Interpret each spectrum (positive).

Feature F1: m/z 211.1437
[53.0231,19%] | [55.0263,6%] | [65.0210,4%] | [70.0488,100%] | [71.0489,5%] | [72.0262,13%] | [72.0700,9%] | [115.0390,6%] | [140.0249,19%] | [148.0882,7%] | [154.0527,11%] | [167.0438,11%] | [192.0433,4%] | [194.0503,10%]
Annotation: Tentative composition C11H19N2O2+. A better scan would help confirm this. Some main peaks are unassigned, so the spectrum may be mixed. Retention time: 1.3 min.

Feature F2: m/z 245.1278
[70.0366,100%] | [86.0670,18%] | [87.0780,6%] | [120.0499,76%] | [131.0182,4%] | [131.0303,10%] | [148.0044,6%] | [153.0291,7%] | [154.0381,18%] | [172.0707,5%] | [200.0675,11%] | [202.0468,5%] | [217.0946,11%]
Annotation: Tentative composition C14H17N2O2+. A better scan would help confirm this. Retention time: 1.3 min.

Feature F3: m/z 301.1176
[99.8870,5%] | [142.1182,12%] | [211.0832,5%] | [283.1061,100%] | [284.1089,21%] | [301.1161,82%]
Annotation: Tentatively 3,4,5-trihydroxy-1-(9H-pyrido[3,4-b]indol-1-yl)pentan-1-one, O=C(CC(O)C(O)CO)c1nccc2c1[nH]c1ccccc12 (C16H16N2O4, [M+H]+). Estimated probability 0.64. Retention time: 1.1 min.
Peak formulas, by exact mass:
- 301.1161 C16H17N2O4+ (precursor)
- 283.1061 C16H15N2O3+ loss of H2O
Candidates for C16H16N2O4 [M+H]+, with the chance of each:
- 3,4,5-trihydroxy-1-(9H-pyrido[3,4-b]indol-1-yl)pentan-1-one, O=C(CC(O)C(O)CO)c1nccc2c1[nH]c1ccccc12 (64%)
- 3,4,5-trihydroxy-2-(9H-pyrido[3,4-b]indol-1-yl)pentanal, O=CC(c1nccc2c1[nH]c1ccccc12)C(O)C(O)CO (8%)
- something else (28%)

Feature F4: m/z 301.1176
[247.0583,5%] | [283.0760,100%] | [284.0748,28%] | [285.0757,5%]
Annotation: Composition C16H17N2O4+; not identified further. A better scan would help confirm this. Some main peaks are unassigned, so the spectrum may be mixed. Retention time: 1.1 min.

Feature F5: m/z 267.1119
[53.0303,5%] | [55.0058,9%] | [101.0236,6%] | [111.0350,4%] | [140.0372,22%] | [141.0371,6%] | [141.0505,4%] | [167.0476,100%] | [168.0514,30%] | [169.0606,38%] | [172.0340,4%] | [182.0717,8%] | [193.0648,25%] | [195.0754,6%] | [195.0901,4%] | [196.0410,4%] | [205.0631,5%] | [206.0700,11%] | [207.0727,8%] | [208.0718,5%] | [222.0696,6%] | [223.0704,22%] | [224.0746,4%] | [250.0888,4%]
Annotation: Tentative composition C16H15N2O2+. Estimated probability 0.51. Retention time: 1.2 min.
Peak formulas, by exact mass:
- 205.0631 C15H9O+ loss of CH6N2O
- 195.0901 C13H11N2+ loss of C3H4O2
- 193.0648 C14H9O+ loss of C2H6N2O
- 167.0476 C12H7O+

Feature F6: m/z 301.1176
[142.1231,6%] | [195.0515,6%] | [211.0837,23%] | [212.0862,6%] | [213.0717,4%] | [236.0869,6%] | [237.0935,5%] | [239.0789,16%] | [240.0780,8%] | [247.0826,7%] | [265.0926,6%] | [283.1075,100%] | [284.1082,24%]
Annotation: Tentatively 3,4,5-trihydroxy-1-(9H-pyrido[3,4-b]indol-1-yl)pentan-1-one, O=C(CC(O)C(O)CO)c1nccc2c1[nH]c1ccccc12 (C16H16N2O4, [M+H]+). Estimated probability 0.62. Retention time: 1.1 min.
Peak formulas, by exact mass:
- 283.1075 C16H15N2O3+ loss of H2O
- 239.0789 C14H11N2O2+ loss of C2H6O2
Candidates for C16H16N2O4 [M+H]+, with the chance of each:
- 3,4,5-trihydroxy-1-(9H-pyrido[3,4-b]indol-1-yl)pentan-1-one, O=C(CC(O)C(O)CO)c1nccc2c1[nH]c1ccccc12 (62%)
- 3,4,5-trihydroxy-2-(9H-pyrido[3,4-b]indol-1-yl)pentanal, O=CC(c1nccc2c1[nH]c1ccccc12)C(O)C(O)CO (8%)
- something else (30%)

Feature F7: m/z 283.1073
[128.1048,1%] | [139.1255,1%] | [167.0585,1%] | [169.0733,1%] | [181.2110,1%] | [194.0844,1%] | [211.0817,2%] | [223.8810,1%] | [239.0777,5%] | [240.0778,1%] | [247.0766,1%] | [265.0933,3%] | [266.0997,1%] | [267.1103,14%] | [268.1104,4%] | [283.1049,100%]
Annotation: Composition C16H15N2O3+; not identified further. A better scan would help confirm this. Retention time: 1.2 min.

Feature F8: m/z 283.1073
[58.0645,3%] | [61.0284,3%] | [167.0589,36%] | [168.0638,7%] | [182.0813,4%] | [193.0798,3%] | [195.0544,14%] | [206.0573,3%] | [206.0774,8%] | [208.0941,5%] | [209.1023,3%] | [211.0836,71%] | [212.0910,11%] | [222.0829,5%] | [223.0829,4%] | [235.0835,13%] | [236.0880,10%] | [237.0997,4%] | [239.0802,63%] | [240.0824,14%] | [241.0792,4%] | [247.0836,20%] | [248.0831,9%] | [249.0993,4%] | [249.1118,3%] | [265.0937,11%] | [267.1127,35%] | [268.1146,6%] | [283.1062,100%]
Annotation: Ion C16H15N2O3+, likely [M+H]+ of C16H14N2O3; structure open. Retention time: 1.1 min.

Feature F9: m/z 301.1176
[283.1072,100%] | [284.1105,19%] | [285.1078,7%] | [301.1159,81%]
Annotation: Tentatively 3,4,5-trihydroxy-1-(9H-pyrido[3,4-b]indol-1-yl)pentan-1-one, O=C(CC(O)C(O)CO)c1nccc2c1[nH]c1ccccc12 (C16H16N2O4, [M+H]+). A better scan would help confirm this. Estimated probability 0.61. Retention time: 1.1 min.
Peak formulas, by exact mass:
- 301.1159 C16H17N2O4+ (precursor)
- 283.1072 C16H15N2O3+ loss of H2O
Candidates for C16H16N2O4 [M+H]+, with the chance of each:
- 3,4,5-trihydroxy-1-(9H-pyrido[3,4-b]indol-1-yl)pentan-1-one, O=C(CC(O)C(O)CO)c1nccc2c1[nH]c1ccccc12 (61%)
- 3,4,5-trihydroxy-2-(9H-pyrido[3,4-b]indol-1-yl)pentanal, O=CC(c1nccc2c1[nH]c1ccccc12)C(O)C(O)CO (7%)
- something else (32%)

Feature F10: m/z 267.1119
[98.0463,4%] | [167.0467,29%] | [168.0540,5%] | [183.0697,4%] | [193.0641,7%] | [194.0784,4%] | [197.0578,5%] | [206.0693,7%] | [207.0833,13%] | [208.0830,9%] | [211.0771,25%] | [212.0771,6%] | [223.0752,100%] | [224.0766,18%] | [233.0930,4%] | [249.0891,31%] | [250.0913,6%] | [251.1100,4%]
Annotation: Tentative composition C16H15N2O2+. A better scan would help confirm this. Retention time: 1.2 min.

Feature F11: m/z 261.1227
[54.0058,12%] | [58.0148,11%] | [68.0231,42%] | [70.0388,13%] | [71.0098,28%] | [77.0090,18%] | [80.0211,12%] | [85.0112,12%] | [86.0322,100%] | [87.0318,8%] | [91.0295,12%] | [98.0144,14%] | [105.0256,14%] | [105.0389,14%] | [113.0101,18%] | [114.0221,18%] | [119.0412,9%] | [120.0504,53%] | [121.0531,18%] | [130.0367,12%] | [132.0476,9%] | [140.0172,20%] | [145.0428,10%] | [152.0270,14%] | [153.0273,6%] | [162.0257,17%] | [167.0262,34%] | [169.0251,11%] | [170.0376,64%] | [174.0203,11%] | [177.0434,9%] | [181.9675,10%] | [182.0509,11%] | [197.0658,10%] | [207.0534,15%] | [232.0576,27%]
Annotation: Composition C14H17N2O3+; not identified further. A better scan would help confirm this. Some main peaks are unassigned, so the spectrum may be mixed. Retention time: 1.1 min.

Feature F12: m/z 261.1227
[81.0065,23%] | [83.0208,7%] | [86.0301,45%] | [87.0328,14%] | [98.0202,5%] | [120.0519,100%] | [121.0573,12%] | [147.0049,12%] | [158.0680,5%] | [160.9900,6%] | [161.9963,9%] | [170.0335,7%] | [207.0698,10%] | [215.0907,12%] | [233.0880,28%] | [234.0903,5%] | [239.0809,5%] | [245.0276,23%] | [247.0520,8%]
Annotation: Composition C14H17N2O3+; not identified further. A better scan would help confirm this. Retention time: 1.1 min.

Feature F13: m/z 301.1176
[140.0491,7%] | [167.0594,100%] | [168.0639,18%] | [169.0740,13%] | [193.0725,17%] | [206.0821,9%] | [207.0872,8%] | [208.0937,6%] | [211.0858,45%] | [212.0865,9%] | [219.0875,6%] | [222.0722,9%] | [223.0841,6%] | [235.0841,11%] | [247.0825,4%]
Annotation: Tentatively 3,4,5-trihydroxy-1-(9H-pyrido[3,4-b]indol-1-yl)pentan-1-one, O=C(CC(O)C(O)CO)c1nccc2c1[nH]c1ccccc12 (C16H16N2O4, [M+H]+). Estimated probability 0.51. Retention time: 1.1 min.
Peak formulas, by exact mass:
- 235.0841 C15H11N2O+ loss of CH6O3
- 223.0841 C14H11N2O+ loss of C2H6O3
- 211.0858 C13H11N2O+ loss of C3H6O3
- 206.0821 C11H12NO3+ loss of C5H5NO
- 169.0740 C11H9N2+
- 167.0594 C11H7N2+
- 140.0491 C10H6N+
Candidates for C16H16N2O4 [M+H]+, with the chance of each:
- 3,4,5-trihydroxy-1-(9H-pyrido[3,4-b]indol-1-yl)pentan-1-one, O=C(CC(O)C(O)CO)c1nccc2c1[nH]c1ccccc12 (51%)
- something else (49%)

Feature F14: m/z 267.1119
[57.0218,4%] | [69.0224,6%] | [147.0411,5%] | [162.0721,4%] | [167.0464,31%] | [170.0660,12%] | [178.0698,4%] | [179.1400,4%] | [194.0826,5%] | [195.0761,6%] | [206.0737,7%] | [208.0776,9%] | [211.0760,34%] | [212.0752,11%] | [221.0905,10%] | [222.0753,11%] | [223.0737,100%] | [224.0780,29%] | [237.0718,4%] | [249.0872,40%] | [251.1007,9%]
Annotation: Tentative composition C16H15N2O2+. Retention time: 1.2 min.

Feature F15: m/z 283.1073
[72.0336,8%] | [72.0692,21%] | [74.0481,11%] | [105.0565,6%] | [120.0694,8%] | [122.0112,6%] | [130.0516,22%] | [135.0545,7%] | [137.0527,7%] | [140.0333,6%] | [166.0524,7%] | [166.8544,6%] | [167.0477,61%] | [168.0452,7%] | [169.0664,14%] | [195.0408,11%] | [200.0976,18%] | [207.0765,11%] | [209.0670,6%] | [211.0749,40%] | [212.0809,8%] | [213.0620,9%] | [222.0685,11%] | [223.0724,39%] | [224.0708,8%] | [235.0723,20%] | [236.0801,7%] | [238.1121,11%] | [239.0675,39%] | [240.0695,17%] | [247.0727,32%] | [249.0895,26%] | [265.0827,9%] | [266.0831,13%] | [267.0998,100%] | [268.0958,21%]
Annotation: Composition C16H15N2O3+; not identified further. A better scan would help confirm this. Retention time: 1.2 min.

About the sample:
Species: Antarctic bacteria
Acquired on: Agilent QTOF
Preparation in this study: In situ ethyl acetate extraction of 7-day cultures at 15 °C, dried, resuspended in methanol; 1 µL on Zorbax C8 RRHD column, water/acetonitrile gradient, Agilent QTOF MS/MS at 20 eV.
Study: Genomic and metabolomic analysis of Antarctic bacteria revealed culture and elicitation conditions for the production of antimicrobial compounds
